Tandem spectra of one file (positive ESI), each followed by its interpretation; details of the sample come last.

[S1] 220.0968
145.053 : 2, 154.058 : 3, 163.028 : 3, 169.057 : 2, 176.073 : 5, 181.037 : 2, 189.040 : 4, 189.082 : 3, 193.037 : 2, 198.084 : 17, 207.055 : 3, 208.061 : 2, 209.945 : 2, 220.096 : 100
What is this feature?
Best ion formula, uncertain: C12H14NO3+. A better scan would help confirm this. Elutes at 142 s.

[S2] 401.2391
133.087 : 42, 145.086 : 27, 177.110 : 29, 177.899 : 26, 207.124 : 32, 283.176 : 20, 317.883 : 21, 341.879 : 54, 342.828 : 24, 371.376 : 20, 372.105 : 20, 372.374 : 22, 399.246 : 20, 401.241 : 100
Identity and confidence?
The ion is C17H37O10+. A better scan would help confirm this. Much of the strong signal is not assigned to this ion. Elutes at 143 s.

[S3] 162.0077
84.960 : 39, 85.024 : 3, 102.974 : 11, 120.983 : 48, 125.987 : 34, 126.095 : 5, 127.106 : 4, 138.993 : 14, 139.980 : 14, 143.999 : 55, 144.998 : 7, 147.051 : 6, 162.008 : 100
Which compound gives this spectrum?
Likely inorganic or metal-containing ion. (p = 0.80). Elutes at 144 s.

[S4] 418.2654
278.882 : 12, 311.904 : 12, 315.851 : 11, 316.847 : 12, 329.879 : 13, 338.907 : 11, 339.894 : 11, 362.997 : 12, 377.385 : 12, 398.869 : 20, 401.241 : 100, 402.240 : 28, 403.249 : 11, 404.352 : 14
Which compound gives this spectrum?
Best ion formula, uncertain: C17H40NO10+. A better scan would help confirm this. Much of the strong signal is not assigned to this ion. Elutes at 144 s.

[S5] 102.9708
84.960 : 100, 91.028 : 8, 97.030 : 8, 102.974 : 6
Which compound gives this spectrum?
Likely inorganic or metal-containing ion. A better scan would help confirm this. (p = 0.78). Elutes at 145 s.

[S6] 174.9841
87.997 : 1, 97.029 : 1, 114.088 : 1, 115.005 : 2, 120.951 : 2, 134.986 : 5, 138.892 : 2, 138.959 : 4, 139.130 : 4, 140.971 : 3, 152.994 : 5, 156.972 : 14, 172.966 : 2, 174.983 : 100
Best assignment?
Likely inorganic or metal-containing ion. A better scan would help confirm this. (p = 0.78). Elutes at 145 s.

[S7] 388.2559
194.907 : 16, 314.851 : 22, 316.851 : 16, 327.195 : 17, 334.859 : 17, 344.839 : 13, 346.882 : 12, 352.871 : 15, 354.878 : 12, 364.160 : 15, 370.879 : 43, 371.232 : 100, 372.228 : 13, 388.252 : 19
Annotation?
Best ion formula, uncertain: C16H38NO9+. A better scan would help confirm this. Much of the strong signal is not assigned to this ion. Elutes at 151 s.

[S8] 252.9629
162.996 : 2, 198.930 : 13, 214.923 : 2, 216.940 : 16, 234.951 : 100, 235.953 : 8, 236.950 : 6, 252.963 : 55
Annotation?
Likely inorganic or metal-containing ion. (p = 0.80). Elutes at 152 s.

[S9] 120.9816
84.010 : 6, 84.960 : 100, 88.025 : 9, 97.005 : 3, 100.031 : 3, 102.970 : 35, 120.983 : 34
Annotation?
Likely inorganic or metal-containing ion. A better scan would help confirm this. (p = 0.75). Elutes at 159 s.

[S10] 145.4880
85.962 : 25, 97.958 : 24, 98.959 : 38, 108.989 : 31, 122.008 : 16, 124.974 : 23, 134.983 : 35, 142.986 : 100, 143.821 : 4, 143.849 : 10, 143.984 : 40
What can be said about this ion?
Likely inorganic or metal-containing ion. A better scan would help confirm this. (p = 0.75). Elutes at 159 s.

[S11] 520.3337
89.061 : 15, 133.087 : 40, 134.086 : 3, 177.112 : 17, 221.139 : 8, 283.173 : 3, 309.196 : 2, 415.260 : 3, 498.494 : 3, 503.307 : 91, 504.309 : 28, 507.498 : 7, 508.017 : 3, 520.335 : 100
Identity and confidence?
Likely undecaethylene glycol, OCCOCCOCCOCCOCCOCCOCCOCCOCCOCCOCCO (C22H46O12, [M+NH4]+). (p = 0.84). Elutes at 166 s.
Assigned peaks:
- 89.061 C4H9O2+ (piece *CCOCCO)
- 133.087 C6H13O3+ (piece *CCOCCOCCO)
- 177.112 C8H17O4+ (piece *CCOCCOCCOCCO)
- 221.139 C10H21O5+ (piece *CCOCCOCCOCCOCCO)
- 503.307 C22H47O12+
- 520.335 C22H50NO12+ precursor
Possible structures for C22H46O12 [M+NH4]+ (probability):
- undecaethylene glycol, OCCOCCOCCOCCOCCOCCOCCOCCOCCOCCOCCO (0.84)
- something else (0.16)

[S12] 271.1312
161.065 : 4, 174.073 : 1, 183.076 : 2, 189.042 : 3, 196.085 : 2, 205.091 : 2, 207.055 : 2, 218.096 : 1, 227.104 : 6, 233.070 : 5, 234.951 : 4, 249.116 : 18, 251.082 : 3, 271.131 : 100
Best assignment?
Likely calcium adduct ion: CaC9H24N2O3Na+. (p = 0.55). Elutes at 167 s.

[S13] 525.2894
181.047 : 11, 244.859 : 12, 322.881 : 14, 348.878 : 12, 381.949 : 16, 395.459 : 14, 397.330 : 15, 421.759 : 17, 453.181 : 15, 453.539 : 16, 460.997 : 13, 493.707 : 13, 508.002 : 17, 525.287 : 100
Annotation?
Best ion formula, uncertain: C22H46NaO12+. This ion alone may not settle the call. Much of the strong signal is not assigned to this ion. Elutes at 170 s.

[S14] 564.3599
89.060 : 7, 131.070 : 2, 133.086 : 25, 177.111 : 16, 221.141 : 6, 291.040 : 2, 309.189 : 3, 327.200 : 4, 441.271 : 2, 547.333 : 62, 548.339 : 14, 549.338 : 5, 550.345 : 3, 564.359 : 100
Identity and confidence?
Likely dodecaethylene glycol, OCCOCCOCCOCCOCCOCCOCCOCCOCCOCCOCCOCCO (C24H50O13, [M+NH4]+). (p = 0.81). Elutes at 173 s.
Assigned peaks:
- 89.060 C4H9O2+ (piece *CCOCCO)
- 133.086 C6H13O3+ (piece *CCOCCOCCO)
- 177.111 C8H17O4+ (piece *CCOCCOCCOCCO)
- 309.189 C14H29O7+ (piece *CCOCCOCCOCCOCCOCCOCCO)
- 327.200 C14H31O8+ (piece *OCCOCCOCCOCCOCCOCCOCCO)
- 547.333 C24H51O13+
- 564.359 C24H54NO13+ precursor
Possible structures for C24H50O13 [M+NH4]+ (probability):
- dodecaethylene glycol, OCCOCCOCCOCCOCCOCCOCCOCCOCCOCCOCCOCCO (0.81)
- something else (0.19)

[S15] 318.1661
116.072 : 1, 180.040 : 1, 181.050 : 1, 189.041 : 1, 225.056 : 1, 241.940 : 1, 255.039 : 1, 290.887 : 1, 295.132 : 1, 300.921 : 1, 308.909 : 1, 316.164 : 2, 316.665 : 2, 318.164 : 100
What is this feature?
Best ion formula, uncertain: C16H25NNaO4+. This ion alone may not settle the call. Elutes at 177 s.

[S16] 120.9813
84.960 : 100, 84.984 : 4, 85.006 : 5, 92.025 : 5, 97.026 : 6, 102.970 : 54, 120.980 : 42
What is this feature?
Neutral losses: H2O to 102.970, 2 H2O to 84.960. Elutes at 180 s.

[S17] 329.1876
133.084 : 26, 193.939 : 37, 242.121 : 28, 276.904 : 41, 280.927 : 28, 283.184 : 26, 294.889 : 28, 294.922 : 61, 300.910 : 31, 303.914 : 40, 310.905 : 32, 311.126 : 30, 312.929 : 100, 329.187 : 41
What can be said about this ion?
Best ion formula, uncertain: C19H25N2O3+. A better scan would help confirm this. Much of the strong signal is not assigned to this ion. Elutes at 183 s.

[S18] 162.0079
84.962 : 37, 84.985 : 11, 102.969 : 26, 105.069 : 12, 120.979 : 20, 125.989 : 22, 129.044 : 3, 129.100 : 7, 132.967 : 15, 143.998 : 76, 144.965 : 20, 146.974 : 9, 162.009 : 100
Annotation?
Likely inorganic or metal-containing ion. (p = 0.80). Elutes at 184 s.

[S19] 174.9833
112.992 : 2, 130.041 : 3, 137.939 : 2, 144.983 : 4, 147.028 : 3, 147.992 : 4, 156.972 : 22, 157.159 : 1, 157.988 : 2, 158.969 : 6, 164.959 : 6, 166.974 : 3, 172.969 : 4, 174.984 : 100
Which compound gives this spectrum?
Likely inorganic or metal-containing ion. A better scan would help confirm this. (p = 0.77). Elutes at 189 s.

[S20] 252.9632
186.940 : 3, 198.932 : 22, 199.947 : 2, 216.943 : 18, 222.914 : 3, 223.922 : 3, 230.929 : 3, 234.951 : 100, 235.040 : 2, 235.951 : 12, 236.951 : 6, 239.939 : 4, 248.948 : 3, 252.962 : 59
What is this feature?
Likely inorganic or metal-containing ion. (p = 0.80). Elutes at 193 s.

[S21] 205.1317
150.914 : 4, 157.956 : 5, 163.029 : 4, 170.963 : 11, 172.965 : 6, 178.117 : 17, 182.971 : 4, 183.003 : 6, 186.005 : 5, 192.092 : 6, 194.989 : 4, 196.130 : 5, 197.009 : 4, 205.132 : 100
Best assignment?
The ion is C10H18N2NaO+. A better scan would help confirm this. Elutes at 196 s.

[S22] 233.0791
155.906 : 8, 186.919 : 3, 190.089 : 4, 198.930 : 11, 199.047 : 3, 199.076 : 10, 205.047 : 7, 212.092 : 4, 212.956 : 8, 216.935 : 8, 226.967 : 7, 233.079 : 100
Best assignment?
Best ion formula, uncertain: C11H14NaO4+. This ion alone may not settle the call. Elutes at 199 s.

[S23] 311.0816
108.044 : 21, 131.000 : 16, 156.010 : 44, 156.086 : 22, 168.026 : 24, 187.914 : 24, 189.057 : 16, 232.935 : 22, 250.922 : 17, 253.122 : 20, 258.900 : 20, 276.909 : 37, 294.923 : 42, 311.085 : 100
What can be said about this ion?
The ion is C12H15N4O4S+. A better scan would help confirm this. Much of the strong signal is not assigned to this ion. Elutes at 209 s.

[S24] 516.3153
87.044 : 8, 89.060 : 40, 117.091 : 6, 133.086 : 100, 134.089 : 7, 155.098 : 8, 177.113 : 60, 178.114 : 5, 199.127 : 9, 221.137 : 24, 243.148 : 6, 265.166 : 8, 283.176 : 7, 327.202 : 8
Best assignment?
No annotation. Elutes at 210 s.

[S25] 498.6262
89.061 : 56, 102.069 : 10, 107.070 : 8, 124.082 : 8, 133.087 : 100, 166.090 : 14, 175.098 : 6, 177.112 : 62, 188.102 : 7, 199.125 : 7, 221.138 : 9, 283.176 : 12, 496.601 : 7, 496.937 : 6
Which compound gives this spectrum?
Unassigned. Elutes at 228 s.

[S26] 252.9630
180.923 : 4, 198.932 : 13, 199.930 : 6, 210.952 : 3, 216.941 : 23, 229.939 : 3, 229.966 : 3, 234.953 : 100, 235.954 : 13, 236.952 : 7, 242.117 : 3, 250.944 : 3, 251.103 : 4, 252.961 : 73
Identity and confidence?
Likely inorganic or metal-containing ion. (p = 0.80). Elutes at 244 s.

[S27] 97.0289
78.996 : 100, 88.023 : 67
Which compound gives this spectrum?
Best ion formula, uncertain: C5H5O2+. A better scan would help confirm this. Elutes at 245 s.

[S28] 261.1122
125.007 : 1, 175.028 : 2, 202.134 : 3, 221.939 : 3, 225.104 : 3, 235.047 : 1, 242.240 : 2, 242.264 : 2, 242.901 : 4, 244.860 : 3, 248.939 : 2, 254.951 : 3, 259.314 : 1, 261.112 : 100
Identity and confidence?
Best ion formula, uncertain: C13H18NaO4+. A better scan would help confirm this. Elutes at 247 s.

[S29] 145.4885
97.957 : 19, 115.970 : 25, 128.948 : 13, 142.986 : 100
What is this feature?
Likely inorganic or metal-containing ion. A better scan would help confirm this. (p = 0.77). Elutes at 248 s.

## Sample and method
Source: Homo sapiens
Instrument: maXis
Study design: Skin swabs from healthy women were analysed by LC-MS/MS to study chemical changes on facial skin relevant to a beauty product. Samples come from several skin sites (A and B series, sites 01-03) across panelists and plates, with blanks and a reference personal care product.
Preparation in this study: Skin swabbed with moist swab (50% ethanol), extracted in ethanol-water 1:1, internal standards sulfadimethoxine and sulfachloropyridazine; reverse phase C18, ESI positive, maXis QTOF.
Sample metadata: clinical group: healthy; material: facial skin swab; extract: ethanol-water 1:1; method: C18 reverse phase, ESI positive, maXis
Title: Shiseido skin samples
